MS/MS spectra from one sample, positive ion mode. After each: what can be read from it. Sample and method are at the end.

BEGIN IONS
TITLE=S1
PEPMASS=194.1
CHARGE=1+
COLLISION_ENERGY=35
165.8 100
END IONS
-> Best ion formula, uncertain: C10H12NO3+. The call may need more than this one scan. Observed at 579 s.

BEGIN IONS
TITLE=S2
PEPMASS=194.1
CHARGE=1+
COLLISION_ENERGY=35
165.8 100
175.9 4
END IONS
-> Best ion formula, uncertain: C10H12NO3+. The call may need more than this one scan. Observed at 741 s.

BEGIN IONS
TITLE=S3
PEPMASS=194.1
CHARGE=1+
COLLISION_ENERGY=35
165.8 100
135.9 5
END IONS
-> Best ion formula, uncertain: C10H12NO3+. The call may need more than this one scan. Observed at 823 s.

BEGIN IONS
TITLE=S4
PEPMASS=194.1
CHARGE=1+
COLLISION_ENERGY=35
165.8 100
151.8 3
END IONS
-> Best ion formula, uncertain: C10H12NO3+. The call may need more than this one scan. Observed at 1021 s.

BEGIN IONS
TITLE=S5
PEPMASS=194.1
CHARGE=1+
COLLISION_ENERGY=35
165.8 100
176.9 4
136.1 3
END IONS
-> Best ion formula, uncertain: C10H12NO3+. The call may need more than this one scan. Observed at 1127 s.

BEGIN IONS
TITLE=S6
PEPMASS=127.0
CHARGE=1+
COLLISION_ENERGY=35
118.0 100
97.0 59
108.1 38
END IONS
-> Best ion formula, uncertain: C6H7O3+. The call may need more than this one scan. Observed at 1145 s.

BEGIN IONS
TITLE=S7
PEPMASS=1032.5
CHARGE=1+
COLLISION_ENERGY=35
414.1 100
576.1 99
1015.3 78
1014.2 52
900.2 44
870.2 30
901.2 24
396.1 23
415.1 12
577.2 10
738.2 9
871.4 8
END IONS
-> Best ion formula, uncertain: C50H82NO21+. The call may need more than this one scan. Observed at 1484 s.

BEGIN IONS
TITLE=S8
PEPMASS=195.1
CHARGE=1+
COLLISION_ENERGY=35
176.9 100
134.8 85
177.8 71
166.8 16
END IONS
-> Best ion formula, uncertain: C8H11N4O2+. The call may need more than this one scan. Observed at 2259 s.

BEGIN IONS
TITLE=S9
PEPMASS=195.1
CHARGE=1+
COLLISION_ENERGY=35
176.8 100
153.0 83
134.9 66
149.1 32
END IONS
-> Best ion formula, uncertain: C8H11N4O2+. The call may need more than this one scan. Observed at 2329 s.

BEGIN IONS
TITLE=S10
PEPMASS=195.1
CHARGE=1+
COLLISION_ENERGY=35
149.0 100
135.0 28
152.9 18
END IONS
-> Best ion formula, uncertain: C8H11N4O2+. The call may need more than this one scan. Observed at 2430 s.

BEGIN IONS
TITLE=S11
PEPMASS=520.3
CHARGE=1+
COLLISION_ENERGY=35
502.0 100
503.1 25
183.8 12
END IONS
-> Best ion formula, uncertain: C26H51NO7P+. The call may need more than this one scan. Observed at 2699 s.

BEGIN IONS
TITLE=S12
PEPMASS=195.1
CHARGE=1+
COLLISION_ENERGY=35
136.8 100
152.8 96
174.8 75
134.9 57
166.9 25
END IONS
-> Best ion formula, uncertain: C8H11N4O2+. The call may need more than this one scan. Observed at 2723 s.

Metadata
Study organism: Solanum lycopersicum
Instrument: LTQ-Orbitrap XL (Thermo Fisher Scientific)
Sample: dev stage: stage 1 fruit; ecotype: Micro-Tom; cultivar: Micro-Tom
Data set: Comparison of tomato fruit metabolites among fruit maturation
